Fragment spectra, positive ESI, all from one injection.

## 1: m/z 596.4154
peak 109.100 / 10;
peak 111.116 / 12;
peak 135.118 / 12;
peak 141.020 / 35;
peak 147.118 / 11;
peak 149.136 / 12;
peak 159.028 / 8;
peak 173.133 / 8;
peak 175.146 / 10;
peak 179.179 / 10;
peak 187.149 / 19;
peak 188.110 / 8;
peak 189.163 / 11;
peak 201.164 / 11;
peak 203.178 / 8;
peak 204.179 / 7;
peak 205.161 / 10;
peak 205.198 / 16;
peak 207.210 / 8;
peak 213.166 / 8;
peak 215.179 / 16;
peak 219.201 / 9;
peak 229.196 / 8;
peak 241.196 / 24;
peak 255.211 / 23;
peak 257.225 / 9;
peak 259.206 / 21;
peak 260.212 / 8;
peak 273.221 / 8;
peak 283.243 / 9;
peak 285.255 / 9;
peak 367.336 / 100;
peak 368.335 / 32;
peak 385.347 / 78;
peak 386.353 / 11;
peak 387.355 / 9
Tentative composition C33H58NO8+. Class: Steroids and steroid derivatives. Retention time: 236 s.
Peaks:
385.347 C27H45O+
367.336 C27H43+
283.243 C21H31+
273.221 C19H29O+
259.206 C18H27O+
257.225 C19H29+
255.211 C19H27+
241.196 C18H25+
229.196 C17H25+
215.179 C16H23+
207.210 C15H27+
203.178 C15H23+
201.164 C15H21+
189.163 C14H21+
187.149 C14H19+
179.179 C13H23+
173.133 C13H17+
159.028 C6H7O5+
135.118 C10H15+
111.116 C8H15+

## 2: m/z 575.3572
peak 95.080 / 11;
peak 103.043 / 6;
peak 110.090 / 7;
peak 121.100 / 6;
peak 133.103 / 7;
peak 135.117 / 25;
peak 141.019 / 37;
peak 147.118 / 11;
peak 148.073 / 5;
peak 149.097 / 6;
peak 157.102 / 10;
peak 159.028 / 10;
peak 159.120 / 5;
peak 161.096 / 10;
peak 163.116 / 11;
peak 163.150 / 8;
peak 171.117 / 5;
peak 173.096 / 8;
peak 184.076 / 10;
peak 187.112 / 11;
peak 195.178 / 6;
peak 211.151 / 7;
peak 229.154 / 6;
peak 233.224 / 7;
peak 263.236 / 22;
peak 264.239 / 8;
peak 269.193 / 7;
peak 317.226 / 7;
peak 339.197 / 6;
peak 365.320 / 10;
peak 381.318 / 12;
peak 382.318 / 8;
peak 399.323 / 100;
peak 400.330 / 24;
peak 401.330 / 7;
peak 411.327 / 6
Tentative composition C33H51O8+. Retention time: 216 s.
Peaks:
411.327 C28H43O2+ loss of C5H8O6
399.323 C27H43O2+ loss of C6H8O6
381.318 C27H41O+ loss of C6H10O7
365.320 C27H41+
339.197 C22H27O3+
263.236 C18H31O+
187.112 C13H15O+
173.096 C12H13O+
171.117 C13H15+
163.150 C12H19+
161.096 C11H13O+
159.028 C6H7O5+
157.102 C12H13+
149.097 C10H13O+
147.118 C11H15+
141.019 C6H5O4+
135.117 C10H15+
133.103 C10H13+
121.100 C9H13+

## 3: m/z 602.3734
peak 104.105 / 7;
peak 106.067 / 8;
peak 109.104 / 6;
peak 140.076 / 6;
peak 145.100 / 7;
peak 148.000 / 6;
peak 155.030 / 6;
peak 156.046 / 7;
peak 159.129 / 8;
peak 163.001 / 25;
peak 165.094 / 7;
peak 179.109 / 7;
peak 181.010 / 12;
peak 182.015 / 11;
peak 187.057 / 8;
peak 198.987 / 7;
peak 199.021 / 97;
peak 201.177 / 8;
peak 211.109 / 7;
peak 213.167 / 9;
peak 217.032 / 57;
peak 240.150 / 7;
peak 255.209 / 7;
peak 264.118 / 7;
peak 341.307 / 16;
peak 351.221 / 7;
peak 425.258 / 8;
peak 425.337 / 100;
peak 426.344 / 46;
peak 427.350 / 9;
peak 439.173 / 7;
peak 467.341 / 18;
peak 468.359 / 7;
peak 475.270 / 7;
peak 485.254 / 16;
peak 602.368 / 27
Tentative composition C33H54NaO8+. What was isolated is the M+1 isotope of that ion. Retention time: 236 s.

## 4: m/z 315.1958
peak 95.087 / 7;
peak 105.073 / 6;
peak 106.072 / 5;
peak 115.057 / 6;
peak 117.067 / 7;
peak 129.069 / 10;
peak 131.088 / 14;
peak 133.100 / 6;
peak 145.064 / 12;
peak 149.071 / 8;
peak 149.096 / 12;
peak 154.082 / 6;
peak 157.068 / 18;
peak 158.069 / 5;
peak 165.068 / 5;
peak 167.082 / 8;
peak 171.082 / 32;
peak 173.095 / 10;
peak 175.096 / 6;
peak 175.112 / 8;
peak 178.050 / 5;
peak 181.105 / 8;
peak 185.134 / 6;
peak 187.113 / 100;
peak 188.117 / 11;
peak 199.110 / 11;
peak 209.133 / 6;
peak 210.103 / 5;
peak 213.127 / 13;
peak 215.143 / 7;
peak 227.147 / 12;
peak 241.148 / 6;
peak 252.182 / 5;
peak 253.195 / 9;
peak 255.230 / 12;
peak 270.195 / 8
Likely CC(C)c1ccc2c(c1)C(=O)CC1C(C)(C(=O)O)CCCC21C or a close isomer (C20H26O3, [M+H]+). Class: Prenol lipids. Retention time: 213 s.
Possible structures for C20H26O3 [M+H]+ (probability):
0.47 CC(C)c1ccc2c(c1)C(=O)CC1C(C)(C(=O)O)CCCC21C
0.53 other
Peaks:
253.195 C19H25+ loss of CH2O3
215.143 C15H19O+ loss of C5H8O2
213.127 C15H17O+ loss of C5H10O2
209.133 C16H17+ loss of C4H10O3
199.110 C14H15O+ loss of C6H12O2
187.113 C13H15O+ loss of C7H12O2
185.134 C14H17+ loss of C6H10O3
175.112 C12H15O+ loss of C8H12O2
173.095 C12H13O+ loss of C8H14O2
171.082 C12H11O+ loss of C8H16O2
149.096 C10H13O+ loss of C10H14O2
145.064 C10H9O+ loss of C10H18O2
133.100 C10H13+ loss of C10H14O3
129.069 C10H9+ loss of C10H18O3
95.087 C7H11+

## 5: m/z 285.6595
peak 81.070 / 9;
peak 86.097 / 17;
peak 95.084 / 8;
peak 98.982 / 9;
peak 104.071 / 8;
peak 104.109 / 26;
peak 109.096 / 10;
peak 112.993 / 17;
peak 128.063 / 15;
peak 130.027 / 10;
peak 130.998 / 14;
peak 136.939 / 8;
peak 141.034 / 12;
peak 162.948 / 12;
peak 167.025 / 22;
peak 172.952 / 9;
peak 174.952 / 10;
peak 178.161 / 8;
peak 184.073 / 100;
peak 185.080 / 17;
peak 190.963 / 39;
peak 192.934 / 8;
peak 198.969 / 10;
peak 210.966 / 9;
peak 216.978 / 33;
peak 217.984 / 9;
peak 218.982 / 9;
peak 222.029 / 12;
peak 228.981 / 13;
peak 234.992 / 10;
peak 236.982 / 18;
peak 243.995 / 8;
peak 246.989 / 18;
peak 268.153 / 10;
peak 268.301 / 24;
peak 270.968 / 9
Low-mass fragments fit 81.070 C6H9+. Retention time: 216 s.

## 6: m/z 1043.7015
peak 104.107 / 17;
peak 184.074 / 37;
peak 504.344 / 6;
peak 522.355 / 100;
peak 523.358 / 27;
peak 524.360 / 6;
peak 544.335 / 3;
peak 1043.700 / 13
Composition C52H105N2O14P2+; not identified further. Much of the strong signal is not assigned to this ion. Retention time: 227 s.

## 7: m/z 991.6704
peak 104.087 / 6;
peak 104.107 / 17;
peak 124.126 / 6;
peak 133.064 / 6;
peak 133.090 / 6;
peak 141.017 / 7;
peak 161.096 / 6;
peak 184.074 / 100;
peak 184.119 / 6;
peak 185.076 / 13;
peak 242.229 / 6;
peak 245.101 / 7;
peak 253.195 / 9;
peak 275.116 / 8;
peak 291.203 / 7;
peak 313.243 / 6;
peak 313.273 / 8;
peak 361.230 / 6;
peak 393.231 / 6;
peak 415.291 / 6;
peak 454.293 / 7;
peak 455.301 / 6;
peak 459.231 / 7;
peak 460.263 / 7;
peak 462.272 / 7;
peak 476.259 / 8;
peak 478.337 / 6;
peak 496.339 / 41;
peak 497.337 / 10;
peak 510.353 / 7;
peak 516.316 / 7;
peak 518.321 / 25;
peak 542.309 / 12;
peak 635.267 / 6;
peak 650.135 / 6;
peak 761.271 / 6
Composition C48H101N2O14P2+; not identified further. This scan alone may not settle the call. Retention time: 213 s.
Peaks:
313.273 C19H37O3+
245.101 C11H17O6+
161.096 C11H13O+
141.017 C6H5O4+
133.064 C9H9O+
104.107 C5H14NO+

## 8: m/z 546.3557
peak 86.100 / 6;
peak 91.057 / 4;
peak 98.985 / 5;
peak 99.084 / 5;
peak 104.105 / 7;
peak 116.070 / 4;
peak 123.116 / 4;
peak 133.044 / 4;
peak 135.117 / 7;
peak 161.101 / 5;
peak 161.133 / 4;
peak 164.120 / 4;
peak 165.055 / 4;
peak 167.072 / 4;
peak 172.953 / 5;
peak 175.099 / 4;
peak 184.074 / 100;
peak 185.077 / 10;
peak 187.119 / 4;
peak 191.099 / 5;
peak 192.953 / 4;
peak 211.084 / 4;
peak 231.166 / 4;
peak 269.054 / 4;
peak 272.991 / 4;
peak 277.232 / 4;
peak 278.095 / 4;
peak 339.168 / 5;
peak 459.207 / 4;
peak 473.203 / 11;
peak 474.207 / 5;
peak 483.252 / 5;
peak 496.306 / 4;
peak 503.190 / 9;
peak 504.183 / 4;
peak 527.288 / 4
A weak lead: LPC 20:3, C28H52NO7P, [M+H]+. Retention time: 215 s.
Peaks:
192.953 C4H2O7P+
161.133 C12H17+
135.117 C10H15+
98.985 H4O4P+

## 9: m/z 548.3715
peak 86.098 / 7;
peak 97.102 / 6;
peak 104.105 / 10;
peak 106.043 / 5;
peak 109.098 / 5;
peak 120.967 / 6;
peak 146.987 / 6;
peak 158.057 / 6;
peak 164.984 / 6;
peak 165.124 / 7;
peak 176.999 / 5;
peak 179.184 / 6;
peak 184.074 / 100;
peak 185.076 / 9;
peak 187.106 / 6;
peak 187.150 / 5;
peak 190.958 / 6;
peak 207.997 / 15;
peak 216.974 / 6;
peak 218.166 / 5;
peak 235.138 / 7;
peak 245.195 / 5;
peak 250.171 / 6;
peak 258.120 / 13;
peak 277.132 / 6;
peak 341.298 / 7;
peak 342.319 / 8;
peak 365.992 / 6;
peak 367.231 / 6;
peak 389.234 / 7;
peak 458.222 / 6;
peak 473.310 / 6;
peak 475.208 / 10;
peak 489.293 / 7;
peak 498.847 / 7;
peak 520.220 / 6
Probably LPC 20:2, C28H54NO7P, as [M+H]+. This scan alone may not settle the call. Retention time: 242 s.
Peaks:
184.074 C5H15NO4P+
158.057 C3H13NO4P+
97.102 C7H13+

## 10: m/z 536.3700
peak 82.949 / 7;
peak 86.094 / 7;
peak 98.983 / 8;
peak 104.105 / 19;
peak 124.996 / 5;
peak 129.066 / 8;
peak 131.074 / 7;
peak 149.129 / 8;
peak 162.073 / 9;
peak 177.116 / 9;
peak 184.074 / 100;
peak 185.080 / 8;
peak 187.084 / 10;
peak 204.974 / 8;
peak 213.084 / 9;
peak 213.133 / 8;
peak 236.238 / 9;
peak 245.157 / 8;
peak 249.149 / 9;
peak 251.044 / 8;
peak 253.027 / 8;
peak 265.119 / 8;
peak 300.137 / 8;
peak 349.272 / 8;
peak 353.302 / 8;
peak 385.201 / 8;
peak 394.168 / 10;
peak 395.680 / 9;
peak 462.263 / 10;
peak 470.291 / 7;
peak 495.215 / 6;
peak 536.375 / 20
Probably LPC 19:1, C27H54NO7P, as [M+H]+. Retention time: 245 s.
Peaks:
536.375 precursor
353.302 C22H41O3+ loss of C5H14NO4P
265.119 C11H22O5P+
249.149 C15H21O3+
236.238 C16H30N+
184.074 C5H15NO4P+
98.983 H4O4P+

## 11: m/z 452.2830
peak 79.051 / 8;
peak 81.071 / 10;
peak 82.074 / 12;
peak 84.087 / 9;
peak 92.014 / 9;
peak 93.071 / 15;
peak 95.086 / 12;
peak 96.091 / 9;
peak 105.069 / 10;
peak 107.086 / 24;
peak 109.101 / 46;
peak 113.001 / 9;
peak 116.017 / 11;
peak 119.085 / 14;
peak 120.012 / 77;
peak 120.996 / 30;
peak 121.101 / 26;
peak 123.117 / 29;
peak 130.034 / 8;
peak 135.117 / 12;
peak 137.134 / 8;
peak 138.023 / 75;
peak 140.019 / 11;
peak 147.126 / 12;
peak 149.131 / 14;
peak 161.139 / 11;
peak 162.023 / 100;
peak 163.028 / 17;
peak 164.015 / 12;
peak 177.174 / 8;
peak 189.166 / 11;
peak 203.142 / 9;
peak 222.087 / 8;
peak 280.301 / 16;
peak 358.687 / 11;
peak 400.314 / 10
Tentatively CC(=O)NC(CS(=O)CC=C(C)CCC=C(C)CCC=C(C)CCC=C(C)C)C(=O)O (C25H41NO4S, [M+H]+). Retention time: 247 s.
Possible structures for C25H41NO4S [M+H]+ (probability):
0.54 CC(=O)NC(CS(=O)CC=C(C)CCC=C(C)CCC=C(C)CCC=C(C)C)C(=O)O
0.46 other
Peaks:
280.301 C19H38N+ loss of C6H4O4S
203.142 C14H19O+
189.166 C11H25S+
164.015 C8H6NOS+
162.023 C5H8NO3S+
149.131 C11H17+
138.023 C3H8NO3S+
135.117 C10H15+
123.117 C9H15+
121.101 C9H13+
120.996 C3H5O3S+
120.012 C3H6NO2S+
119.085 C9H11+
116.017 C4H6NOS+
109.101 C8H13+
107.086 C8H11+
105.069 C8H9+
95.086 C7H11+
81.071 C6H9+

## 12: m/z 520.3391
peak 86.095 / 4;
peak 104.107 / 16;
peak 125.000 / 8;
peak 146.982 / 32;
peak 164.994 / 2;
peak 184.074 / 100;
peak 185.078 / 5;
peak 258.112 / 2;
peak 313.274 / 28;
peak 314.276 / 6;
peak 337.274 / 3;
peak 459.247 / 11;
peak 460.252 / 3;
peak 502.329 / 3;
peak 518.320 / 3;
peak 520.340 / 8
A weak lead: LPC 18:2, C26H50NO7P, [M+H]+. Retention time: 211 s.
Peaks:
520.340 precursor
313.274 C19H37O3+
125.000 C2H6O4P+
104.107 C5H14NO+

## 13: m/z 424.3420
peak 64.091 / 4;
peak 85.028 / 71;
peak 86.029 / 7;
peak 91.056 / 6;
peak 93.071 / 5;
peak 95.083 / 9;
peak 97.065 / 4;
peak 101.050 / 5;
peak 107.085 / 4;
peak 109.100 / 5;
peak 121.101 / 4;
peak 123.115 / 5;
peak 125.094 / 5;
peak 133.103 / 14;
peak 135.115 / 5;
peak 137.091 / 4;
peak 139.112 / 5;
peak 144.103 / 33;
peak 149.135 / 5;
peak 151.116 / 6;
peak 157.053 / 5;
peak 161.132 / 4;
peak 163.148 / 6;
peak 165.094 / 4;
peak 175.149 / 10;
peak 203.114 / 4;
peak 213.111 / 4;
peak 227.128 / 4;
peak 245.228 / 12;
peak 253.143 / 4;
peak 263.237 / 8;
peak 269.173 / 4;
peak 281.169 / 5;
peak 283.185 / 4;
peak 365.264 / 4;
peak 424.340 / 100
Probably CAR 18:2, C25H46NO4, as [M]+. Retention time: 220 s.
Peaks:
424.340 precursor
269.173 C15H25O4+ loss of C10H21N
263.237 C18H31O+ loss of C7H15NO3
253.143 C14H21O4+ loss of C11H25N
245.228 C18H29+ loss of C7H17NO4
227.128 C12H19O4+ loss of C13H27N
213.111 C11H17O4+
175.149 C13H19+
163.148 C12H19+
161.132 C12H17+
144.103 C7H14NO2+
139.112 C9H15O+
133.103 C10H13+
121.101 C9H13+
109.100 C8H13+
107.085 C8H11+
97.065 C6H9O+
93.071 C7H9+
91.056 C7H7+
85.028 C4H5O2+

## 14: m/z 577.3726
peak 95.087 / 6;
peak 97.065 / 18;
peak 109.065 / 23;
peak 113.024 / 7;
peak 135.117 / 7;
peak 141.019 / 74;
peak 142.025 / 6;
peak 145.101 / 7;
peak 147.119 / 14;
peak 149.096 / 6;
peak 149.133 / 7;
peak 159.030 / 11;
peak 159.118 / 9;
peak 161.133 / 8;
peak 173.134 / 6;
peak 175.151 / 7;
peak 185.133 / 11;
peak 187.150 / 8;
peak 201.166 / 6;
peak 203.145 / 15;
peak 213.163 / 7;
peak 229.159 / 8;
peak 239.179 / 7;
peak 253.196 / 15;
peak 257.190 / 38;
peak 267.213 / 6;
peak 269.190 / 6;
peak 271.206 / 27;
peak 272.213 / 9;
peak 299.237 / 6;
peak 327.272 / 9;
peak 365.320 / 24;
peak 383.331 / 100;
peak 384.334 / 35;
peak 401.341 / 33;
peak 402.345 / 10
C33H53O8+; most likely C33H52O8 as [M+H]+. No structure assigned. Class: Steroids and steroid derivatives. Retention time: 212 s.
Peaks:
401.341 C27H45O2+ loss of C6H8O6
383.331 C27H43O+ loss of C6H10O7
365.320 C27H41+
299.237 C21H31O+
271.206 C19H27O+
269.190 C19H25O+
267.213 C20H27+
257.190 C18H25O+
253.196 C19H25+
239.179 C18H23+
229.159 C16H21O+
213.163 C16H21+
203.145 C14H19O+
185.133 C14H17+
161.133 C12H17+
159.030 C6H7O5+
149.133 C11H17+
149.096 C10H13O+
145.101 C11H13+
141.019 C6H5O4+
135.117 C10H15+
113.024 C5H5O3+
109.065 C7H9O+
97.065 C6H9O+
95.087 C7H11+

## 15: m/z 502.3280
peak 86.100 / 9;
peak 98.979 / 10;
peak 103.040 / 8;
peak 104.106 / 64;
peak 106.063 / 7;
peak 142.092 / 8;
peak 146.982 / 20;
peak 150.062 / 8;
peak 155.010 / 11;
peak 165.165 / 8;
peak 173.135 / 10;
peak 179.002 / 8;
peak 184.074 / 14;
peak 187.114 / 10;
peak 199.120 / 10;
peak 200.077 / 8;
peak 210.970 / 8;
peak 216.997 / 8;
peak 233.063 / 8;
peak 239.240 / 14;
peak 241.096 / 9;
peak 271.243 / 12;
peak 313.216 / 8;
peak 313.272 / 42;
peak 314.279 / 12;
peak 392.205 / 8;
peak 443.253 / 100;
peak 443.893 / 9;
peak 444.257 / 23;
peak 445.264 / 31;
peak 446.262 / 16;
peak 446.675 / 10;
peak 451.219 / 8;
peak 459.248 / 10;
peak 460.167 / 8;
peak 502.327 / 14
A weak lead: LPC O-16:1, C24H50NO6P, [M+Na]+. Retention time: 230 s.
Peaks:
502.327 precursor
446.262 C20H42NNaO6P+ loss of C4H8
443.253 C21H41NaO6P+ loss of C3H9N
313.272 C19H37O3+ loss of C5H13NNaO3P
271.243 C20H31+
241.096 C10H19NaO3P+
165.165 C12H21+
146.982 C2H5NaO4P+
106.063 C5H9NNa+
104.106 C5H14NO+
103.040 C4H7O3+

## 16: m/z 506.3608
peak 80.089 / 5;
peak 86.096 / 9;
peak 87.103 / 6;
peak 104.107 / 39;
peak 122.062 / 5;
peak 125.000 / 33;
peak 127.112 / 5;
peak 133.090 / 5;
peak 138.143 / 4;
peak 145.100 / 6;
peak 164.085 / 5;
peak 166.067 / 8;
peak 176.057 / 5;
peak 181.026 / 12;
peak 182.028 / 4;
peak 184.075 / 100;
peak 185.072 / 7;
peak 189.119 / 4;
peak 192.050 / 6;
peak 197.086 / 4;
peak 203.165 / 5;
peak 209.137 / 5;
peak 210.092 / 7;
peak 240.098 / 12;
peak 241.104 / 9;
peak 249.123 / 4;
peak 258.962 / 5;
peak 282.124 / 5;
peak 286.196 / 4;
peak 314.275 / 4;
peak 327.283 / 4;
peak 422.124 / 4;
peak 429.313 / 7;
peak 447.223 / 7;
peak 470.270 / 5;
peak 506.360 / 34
Probably LPC O-18:2, C26H52NO6P, as [M+H]+. Retention time: 241 s.
Peaks:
506.360 precursor
429.313 C24H46O4P+ loss of C2H7NO2
249.123 C11H22O4P+
203.165 C11H23O3+
181.026 C5H10O5P+
145.100 C11H13+
127.112 C8H15O+
125.000 C2H6O4P+
104.107 C5H14NO+
86.096 C5H12N+

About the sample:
Organism: Mus musculus
MS platform: impact
Genotype: ApoE knockout
Material: feces
Data set: ApoE-Knockout Mice Hypoxia Antibiotics
